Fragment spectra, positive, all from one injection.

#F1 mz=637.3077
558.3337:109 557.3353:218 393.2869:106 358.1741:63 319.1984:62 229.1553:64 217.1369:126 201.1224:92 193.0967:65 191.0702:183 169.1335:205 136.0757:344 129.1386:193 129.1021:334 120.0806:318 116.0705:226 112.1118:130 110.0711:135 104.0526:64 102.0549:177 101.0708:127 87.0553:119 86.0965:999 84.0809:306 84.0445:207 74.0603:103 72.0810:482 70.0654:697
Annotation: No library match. No formula scored well. By mass alone: 129.1386 C7H17N2+, 120.0806 C8H10N+, 116.0705 C5H10NO2+, 112.1118 C7H14N+, 102.0549 C4H8NO2+, 101.0708 C4H9N2O+, 87.0553 C3H7N2O+, 86.0965 C5H12N+, 84.0809 C5H10N+, 84.0445 C4H6NO+, 74.0603 C3H8NO+, 72.0810 C4H10N+, 70.0654 C4H8N+. Eluted at 126 s.

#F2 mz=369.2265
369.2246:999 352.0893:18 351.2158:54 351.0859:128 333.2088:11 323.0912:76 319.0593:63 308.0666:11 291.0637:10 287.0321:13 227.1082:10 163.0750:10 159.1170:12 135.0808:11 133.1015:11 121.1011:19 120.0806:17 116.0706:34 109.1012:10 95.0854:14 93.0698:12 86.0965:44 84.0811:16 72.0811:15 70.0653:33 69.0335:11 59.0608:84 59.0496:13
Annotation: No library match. No formula scored well. Losses from the precursor: H2O to 351.2158. By mass alone: 159.1170 C12H15+, 133.1015 C10H13+, 121.1011 C9H13+, 120.0806 C8H10N+, 116.0706 C5H10NO2+, 109.1012 C8H13+, 95.0854 C7H11+, 93.0698 C7H9+, 86.0965 C5H12N+, 84.0811 C5H10N+, 72.0811 C4H10N+, 70.0653 C4H8N+, 59.0608 C2H7N2+, 59.0496 C3H7O+. Eluted at 187 s.

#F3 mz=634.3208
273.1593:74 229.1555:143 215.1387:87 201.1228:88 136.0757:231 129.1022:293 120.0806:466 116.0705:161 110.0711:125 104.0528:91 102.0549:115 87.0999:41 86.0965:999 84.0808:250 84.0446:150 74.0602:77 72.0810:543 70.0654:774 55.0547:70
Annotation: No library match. No formula scored well. By mass alone: 120.0806 C8H10N+, 116.0705 C5H10NO2+, 102.0549 C4H8NO2+, 86.0965 C5H12N+, 84.0808 C5H10N+, 84.0446 C4H6NO+, 74.0602 C3H8NO+, 72.0810 C4H10N+, 70.0654 C4H8N+, 55.0547 C4H7+. Eluted at 166 s.

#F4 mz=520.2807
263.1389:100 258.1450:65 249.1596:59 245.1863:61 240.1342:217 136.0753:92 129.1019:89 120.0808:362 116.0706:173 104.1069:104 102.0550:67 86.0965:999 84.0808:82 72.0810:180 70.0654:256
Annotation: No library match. No formula scored well. By mass alone: 120.0808 C8H10N+, 116.0706 C5H10NO2+, 104.1069 C5H14NO+, 102.0550 C4H8NO2+, 86.0965 C5H12N+, 84.0808 C5H10N+, 72.0810 C4H10N+, 70.0654 C4H8N+. Eluted at 181 s.

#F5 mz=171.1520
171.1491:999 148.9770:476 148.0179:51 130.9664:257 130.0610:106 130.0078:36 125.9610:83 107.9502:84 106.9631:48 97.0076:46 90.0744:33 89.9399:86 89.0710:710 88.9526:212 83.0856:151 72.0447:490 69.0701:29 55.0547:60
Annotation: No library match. No formula scored well. Eluted at 170 s.

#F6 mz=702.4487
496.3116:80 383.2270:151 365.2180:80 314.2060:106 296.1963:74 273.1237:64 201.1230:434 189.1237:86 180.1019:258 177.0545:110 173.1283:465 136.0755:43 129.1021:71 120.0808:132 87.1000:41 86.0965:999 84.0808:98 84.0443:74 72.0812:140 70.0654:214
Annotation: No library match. No formula scored well. By mass alone: 120.0808 C8H10N+, 86.0965 C5H12N+, 84.0808 C5H10N+, 84.0443 C4H6NO+, 72.0812 C4H10N+, 70.0654 C4H8N+. Eluted at 201 s.

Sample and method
Sample origin: Mus musculus
Instrument: Q Exactive
Preparation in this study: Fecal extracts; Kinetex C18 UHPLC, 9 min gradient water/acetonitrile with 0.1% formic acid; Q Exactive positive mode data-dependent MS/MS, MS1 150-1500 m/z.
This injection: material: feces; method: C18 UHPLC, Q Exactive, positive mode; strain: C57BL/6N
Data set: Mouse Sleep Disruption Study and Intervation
Keywords: Sleep Disruption
